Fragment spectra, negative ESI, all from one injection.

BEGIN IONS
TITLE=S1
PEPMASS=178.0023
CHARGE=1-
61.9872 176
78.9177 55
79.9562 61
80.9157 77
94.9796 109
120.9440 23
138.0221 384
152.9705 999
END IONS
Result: Reads as inorganic or metal-containing ion. Retention 9.3 min. Energy setting: 35.

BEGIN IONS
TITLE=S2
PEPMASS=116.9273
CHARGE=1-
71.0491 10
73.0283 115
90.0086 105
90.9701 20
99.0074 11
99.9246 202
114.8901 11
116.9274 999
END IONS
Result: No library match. Formula: undetermined. Retention 8.3 min. Energy setting: 35.

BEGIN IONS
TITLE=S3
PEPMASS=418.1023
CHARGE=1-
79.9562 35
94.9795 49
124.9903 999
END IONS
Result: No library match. Formula: undetermined. Retention 8.0 min. Energy setting: 35.

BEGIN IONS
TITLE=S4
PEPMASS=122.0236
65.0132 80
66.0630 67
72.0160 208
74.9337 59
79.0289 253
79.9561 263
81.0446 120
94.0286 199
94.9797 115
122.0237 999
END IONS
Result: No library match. Formula: undetermined. Losses from the precursor: CO to 94.0286. Small ions: 94.0286 C5H4NO-. Retention 8.1 min. Energy setting: 35.

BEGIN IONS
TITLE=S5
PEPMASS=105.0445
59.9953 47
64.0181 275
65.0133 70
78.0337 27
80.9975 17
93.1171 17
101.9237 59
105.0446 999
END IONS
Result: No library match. Formula: undetermined. Small ions: 78.0337 C5H4N-, 64.0181 C4H2N-. Retention 9.2 min. Energy setting: 35.

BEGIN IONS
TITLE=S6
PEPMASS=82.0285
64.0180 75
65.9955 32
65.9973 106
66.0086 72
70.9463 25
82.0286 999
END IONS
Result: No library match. Formula: undetermined. Losses from the precursor: H2O to 64.0180. Small ions: 64.0180 C4H2N-. Retention 8.8 min. Energy setting: 35.

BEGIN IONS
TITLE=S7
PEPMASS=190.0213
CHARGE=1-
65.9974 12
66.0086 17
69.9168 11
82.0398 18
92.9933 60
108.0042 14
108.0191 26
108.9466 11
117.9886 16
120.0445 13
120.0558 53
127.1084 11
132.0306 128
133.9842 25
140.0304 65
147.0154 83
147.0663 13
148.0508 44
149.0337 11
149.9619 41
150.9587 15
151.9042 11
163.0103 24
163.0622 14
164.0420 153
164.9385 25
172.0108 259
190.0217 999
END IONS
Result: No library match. Formula: undetermined. Small ions: 108.0191 C4H2N3O-, 82.0398 C3H4N3-. Retention 8.9 min. Energy setting: 35.

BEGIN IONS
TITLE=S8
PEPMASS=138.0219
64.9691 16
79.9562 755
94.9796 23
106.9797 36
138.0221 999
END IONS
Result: Reads as inorganic or metal-containing ion. Retention 9.3 min. Energy setting: 35.

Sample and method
Mass spectrometer: Q Exactive
Material: standard mix of compounds in water
Run type: standard
Method: HILIC negative mode DDA
Run details: sample source: Standards; chromatography: HILIC; SeQuant ZIC- pHILIC (150 x 2.1mm,5um)
Title: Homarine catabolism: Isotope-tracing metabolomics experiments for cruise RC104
